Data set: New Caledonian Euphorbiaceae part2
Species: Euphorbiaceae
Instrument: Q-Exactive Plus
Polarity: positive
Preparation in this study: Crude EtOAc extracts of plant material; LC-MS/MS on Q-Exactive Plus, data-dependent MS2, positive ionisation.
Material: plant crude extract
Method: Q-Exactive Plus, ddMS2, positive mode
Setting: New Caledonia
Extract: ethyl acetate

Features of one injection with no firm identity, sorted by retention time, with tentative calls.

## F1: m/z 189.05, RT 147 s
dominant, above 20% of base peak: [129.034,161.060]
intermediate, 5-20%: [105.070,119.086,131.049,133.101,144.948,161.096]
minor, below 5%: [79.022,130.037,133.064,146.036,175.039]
No confident formula. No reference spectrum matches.

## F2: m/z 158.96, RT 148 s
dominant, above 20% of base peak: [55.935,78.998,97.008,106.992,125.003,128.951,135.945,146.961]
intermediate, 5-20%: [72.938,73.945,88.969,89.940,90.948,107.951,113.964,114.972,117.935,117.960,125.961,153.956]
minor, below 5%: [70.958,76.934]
Likely inorganic or metal-containing ion. (p = 0.80)

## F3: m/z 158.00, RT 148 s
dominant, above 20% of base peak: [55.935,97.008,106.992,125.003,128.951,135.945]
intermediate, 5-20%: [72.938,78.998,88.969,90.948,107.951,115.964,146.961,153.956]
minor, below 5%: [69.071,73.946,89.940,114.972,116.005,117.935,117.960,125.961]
Likely inorganic or metal-containing ion. (p = 0.80)

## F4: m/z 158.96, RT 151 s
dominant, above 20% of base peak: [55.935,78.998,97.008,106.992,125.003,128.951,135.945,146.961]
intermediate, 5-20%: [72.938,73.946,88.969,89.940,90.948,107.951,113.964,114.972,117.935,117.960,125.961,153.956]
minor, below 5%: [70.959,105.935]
Likely inorganic or metal-containing ion. (p = 0.80)

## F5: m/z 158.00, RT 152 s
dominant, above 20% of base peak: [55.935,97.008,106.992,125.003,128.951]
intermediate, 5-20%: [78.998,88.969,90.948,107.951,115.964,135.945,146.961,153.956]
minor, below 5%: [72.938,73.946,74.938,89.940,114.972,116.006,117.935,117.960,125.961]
Likely inorganic or metal-containing ion. (p = 0.80)

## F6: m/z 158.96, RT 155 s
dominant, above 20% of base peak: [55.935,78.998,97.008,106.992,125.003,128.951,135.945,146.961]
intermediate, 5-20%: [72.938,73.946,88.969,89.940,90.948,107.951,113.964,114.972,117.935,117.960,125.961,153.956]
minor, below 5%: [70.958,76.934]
Likely inorganic or metal-containing ion. (p = 0.80)

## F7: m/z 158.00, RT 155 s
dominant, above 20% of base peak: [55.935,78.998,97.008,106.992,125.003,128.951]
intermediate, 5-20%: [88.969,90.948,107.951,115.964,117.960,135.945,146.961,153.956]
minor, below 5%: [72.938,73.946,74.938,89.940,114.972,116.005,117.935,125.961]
Likely inorganic or metal-containing ion. (p = 0.80)

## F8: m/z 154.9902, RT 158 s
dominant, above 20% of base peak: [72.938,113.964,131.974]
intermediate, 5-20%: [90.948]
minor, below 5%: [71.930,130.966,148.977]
Likely inorganic or metal-containing ion. (p = 0.80)

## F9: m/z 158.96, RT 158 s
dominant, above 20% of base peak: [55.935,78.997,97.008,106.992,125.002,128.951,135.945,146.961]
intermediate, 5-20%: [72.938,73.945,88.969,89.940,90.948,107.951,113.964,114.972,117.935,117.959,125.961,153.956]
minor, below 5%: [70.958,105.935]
Likely inorganic or metal-containing ion. (p = 0.80)

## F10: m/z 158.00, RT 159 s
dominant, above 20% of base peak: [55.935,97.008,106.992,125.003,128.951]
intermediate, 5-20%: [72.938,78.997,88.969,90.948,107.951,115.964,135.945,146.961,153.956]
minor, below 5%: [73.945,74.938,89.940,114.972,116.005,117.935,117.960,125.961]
Likely inorganic or metal-containing ion. (p = 0.80)

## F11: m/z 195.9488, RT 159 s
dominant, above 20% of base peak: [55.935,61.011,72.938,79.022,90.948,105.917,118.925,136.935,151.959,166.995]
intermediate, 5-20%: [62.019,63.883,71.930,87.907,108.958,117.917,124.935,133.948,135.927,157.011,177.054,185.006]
Likely inorganic or metal-containing ion. (p = 0.80)

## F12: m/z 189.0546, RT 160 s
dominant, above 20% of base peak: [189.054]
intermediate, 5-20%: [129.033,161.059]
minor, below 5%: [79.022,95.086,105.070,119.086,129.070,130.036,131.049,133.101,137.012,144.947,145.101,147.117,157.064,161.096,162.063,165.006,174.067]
By mass alone: 129.070 C10H9+. No confident formula. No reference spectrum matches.

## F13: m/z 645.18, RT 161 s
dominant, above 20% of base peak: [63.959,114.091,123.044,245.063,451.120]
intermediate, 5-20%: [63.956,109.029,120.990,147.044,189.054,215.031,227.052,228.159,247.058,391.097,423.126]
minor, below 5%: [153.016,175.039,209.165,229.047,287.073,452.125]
By mass alone: 123.044 C7H7O2+, 114.091 C6H12NO+, 109.029 C6H5O2+. No confident formula. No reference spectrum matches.

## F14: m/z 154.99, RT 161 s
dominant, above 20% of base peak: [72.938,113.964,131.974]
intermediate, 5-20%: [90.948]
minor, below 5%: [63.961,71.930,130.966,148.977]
Likely inorganic or metal-containing ion. (p = 0.80)

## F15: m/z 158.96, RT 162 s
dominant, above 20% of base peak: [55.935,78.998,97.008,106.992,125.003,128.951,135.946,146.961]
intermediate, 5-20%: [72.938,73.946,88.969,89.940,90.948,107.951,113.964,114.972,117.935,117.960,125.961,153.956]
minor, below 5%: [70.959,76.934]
Likely inorganic or metal-containing ion. (p = 0.80)

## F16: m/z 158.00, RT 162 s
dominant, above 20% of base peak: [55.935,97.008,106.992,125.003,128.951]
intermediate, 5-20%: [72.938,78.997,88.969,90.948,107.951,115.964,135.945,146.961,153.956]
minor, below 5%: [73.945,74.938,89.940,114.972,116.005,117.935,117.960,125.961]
Likely inorganic or metal-containing ion. (p = 0.80)

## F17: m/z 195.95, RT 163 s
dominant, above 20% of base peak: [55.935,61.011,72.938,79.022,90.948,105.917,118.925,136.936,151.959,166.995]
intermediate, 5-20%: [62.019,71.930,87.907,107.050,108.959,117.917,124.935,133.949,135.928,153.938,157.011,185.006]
Likely inorganic or metal-containing ion. (p = 0.80)

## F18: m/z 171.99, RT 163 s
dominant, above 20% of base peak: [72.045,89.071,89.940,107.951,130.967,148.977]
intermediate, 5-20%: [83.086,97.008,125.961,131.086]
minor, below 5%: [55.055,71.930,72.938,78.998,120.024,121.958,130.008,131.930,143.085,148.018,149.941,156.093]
Likely inorganic or metal-containing ion. (p = 0.80)

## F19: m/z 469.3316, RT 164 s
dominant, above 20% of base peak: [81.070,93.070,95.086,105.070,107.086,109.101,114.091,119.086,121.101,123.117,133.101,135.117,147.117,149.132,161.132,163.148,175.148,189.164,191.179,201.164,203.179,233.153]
By mass alone: 163.148 C12H19+, 161.132 C12H17+, 149.132 C11H17+, 147.117 C11H15+, 119.086 C9H11+, 114.091 C6H12NO+, 109.101 C8H13+, 107.086 C8H11+, 105.070 C8H9+, 95.086 C7H11+, 93.070 C7H9+, 81.070 C6H9+. No confident formula. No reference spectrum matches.

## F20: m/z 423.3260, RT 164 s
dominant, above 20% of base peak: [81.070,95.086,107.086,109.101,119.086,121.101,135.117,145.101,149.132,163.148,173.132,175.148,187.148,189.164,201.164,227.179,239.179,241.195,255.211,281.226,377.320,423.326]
By mass alone: 173.132 C13H17+, 163.148 C12H19+, 149.132 C11H17+, 145.101 C11H13+, 119.086 C9H11+, 109.101 C8H13+, 107.086 C8H11+, 95.086 C7H11+, 81.070 C6H9+. No confident formula. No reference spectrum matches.

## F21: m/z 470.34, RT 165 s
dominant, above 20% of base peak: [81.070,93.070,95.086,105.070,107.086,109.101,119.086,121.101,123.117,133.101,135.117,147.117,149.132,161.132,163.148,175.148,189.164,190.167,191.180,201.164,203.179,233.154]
By mass alone: 163.148 C12H19+, 161.132 C12H17+, 149.132 C11H17+, 147.117 C11H15+, 119.086 C9H11+, 109.101 C8H13+, 107.086 C8H11+, 105.070 C8H9+, 95.086 C7H11+, 93.070 C7H9+, 81.070 C6H9+. No confident formula. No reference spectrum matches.

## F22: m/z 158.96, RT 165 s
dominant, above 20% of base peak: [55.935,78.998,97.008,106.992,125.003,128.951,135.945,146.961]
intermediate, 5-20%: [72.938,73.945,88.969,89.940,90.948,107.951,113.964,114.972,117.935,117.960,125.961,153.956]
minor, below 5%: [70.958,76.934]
Likely inorganic or metal-containing ion. (p = 0.80)
